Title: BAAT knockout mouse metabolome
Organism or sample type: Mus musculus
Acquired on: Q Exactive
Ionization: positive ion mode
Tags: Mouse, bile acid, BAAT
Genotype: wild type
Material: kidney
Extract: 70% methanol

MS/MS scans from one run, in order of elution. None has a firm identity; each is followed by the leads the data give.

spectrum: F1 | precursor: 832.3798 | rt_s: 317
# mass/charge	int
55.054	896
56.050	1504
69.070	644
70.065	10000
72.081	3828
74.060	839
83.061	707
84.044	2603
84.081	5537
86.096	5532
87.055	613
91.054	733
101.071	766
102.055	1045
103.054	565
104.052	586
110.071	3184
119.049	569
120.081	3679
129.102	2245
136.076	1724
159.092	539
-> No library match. Formula: undetermined. Small ions: 159.092 C10H11N2+, 136.076 C8H10NO+, 129.102 C6H13N2O+, 120.081 C8H10N+, 110.071 C5H8N3+, 103.054 C8H7+, 102.055 C4H8NO2+, 101.071 C4H9N2O+, 91.054 C7H7+, 87.055 C3H7N2O+, 86.096 C5H12N+, 84.081 C5H10N+, 84.044 C4H6NO+, 83.061 C4H7N2+, 74.060 C3H8NO+, 72.081 C4H10N+, 70.065 C4H8N+, 69.070 C5H9+, 56.050 C3H6N+, 55.054 C4H7+.

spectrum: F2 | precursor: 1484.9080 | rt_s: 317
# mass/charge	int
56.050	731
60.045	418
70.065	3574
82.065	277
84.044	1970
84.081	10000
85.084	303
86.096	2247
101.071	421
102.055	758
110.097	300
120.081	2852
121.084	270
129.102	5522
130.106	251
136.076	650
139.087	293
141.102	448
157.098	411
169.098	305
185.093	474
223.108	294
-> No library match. Formula: undetermined. Small ions: 136.076 C8H10NO+, 129.102 C6H13N2O+, 120.081 C8H10N+, 102.055 C4H8NO2+, 86.096 C5H12N+, 84.081 C5H10N+, 84.044 C4H6NO+, 70.065 C4H8N+, 56.050 C3H6N+.

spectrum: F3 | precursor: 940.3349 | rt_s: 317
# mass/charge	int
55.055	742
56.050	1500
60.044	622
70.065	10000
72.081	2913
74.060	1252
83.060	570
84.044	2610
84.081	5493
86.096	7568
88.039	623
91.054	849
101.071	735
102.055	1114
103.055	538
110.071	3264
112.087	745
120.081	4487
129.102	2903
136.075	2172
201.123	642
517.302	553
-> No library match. Formula: undetermined. Small ions: 136.075 C8H10NO+, 129.102 C6H13N2O+, 120.081 C8H10N+, 112.087 C5H10N3+, 110.071 C5H8N3+, 103.055 C8H7+, 102.055 C4H8NO2+, 101.071 C4H9N2O+, 91.054 C7H7+, 88.039 C3H6NO2+, 86.096 C5H12N+, 84.081 C5H10N+, 84.044 C4H6NO+, 83.060 C4H7N2+, 74.060 C3H8NO+, 72.081 C4H10N+, 70.065 C4H8N+, 60.044 C2H6NO+, 56.050 C3H6N+, 55.055 C4H7+.
